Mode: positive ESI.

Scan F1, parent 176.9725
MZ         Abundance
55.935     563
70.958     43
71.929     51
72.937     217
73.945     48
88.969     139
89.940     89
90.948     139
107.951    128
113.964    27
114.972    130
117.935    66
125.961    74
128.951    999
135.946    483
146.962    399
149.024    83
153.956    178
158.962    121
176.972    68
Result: Likely inorganic or metal-containing ion. Estimated probability 0.80. Observed at 129 s.

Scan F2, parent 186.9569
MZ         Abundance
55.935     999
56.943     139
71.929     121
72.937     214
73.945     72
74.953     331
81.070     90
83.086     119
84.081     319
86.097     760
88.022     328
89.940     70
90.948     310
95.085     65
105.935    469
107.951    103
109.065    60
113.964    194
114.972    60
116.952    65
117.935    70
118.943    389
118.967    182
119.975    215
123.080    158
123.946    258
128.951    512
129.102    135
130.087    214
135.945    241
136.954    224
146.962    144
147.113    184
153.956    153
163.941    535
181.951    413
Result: Likely inorganic or metal-containing ion. Estimated probability 0.80. Observed at 129 s.

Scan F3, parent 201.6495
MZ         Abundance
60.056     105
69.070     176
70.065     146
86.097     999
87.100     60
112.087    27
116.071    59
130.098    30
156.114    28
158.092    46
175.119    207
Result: Formula: undetermined. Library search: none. Observed at 129 s.

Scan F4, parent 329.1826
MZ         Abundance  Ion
55.054     30
70.065     214        C4H8N+
72.081     712        C4H10N+
82.065     41         C5H8N+
87.055     88         C3H7N2O+
96.081     60         C6H10N+
98.024     110        C4H4NO2+
99.091     43         C5H11N2+
102.087    28
116.071    429        C5H10NO2+
124.075    62         C7H10NO+
127.086    244        C6H11N2O+
141.102    269        C7H13N2O+
152.070    38
169.097    162        C8H13N2O2+
186.124    999        C8H16N3O2+
214.118    499        C9H16N3O3+
253.869    28
Result: [M+H]+ of C14H24N4O5; a weak lead is Asn-Val-Pro, CC(C)C(NC(=O)C(N)CC(N)=O)C(=O)N1CCCC1C(=O)O or something close to it. Likely class: Carboxylic acids and derivatives. Estimated probability 0.62. Observed at 130 s.
Possible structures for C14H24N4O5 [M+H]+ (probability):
- Asn-Val-Pro, CC(C)C(NC(=O)C(N)CC(N)=O)C(=O)N1CCCC1C(=O)O, p=62%
- not listed, p=38%

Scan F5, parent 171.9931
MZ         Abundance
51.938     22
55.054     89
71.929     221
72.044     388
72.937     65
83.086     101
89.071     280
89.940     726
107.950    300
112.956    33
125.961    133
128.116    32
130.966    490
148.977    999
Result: Likely inorganic or metal-containing ion. Estimated probability 0.80. Observed at 130 s.

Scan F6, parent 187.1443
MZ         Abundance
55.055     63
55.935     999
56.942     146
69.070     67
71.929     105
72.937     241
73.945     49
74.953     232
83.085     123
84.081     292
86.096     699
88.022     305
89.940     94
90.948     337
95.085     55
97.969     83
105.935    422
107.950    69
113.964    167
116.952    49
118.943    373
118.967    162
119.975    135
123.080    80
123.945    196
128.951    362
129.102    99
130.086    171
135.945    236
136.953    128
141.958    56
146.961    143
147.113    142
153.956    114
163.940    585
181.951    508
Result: Ion formula C9H19N2O2+; adduct and structure open. This scan alone may not settle the call. Much of the strong signal is not assigned to this ion. Observed at 130 s.

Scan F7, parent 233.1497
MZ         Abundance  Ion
56.050     133        C3H6N+
57.034     25
58.065     37
74.060     999        C3H8NO+
84.044     32
86.096     286        C5H12N+
101.071    30
132.102    231        C6H14NO2+
169.134    22
187.144    173        C9H19N2O2+ loss of CH2O2
215.139    70         C10H19N2O3+ loss of H2O
233.150    190        C10H21N2O4+ (precursor)
Result: Ion C10H21N2O4+, likely [M+H]+ of C10H20N2O4; structure open. Likely class: Carboxylic acids and derivatives. Estimated probability 0.99. Observed at 130 s.
Possible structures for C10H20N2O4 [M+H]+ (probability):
- Threonylleucine, CC(C)CC(NC(=O)C(N)C(C)O)C(=O)O, p=30%
- Thr-Ile, CCC(C)C(NC(=O)C(N)C(C)O)C(=O)O, p=10%
- not listed, p=60%

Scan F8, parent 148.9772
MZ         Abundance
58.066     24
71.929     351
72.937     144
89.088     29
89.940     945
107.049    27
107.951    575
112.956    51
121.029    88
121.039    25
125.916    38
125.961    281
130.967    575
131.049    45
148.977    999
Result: Likely inorganic or metal-containing ion. Estimated probability 0.80. Observed at 130 s.

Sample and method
Sample origin: Mus musculus
MS platform: Q Exactive
Project: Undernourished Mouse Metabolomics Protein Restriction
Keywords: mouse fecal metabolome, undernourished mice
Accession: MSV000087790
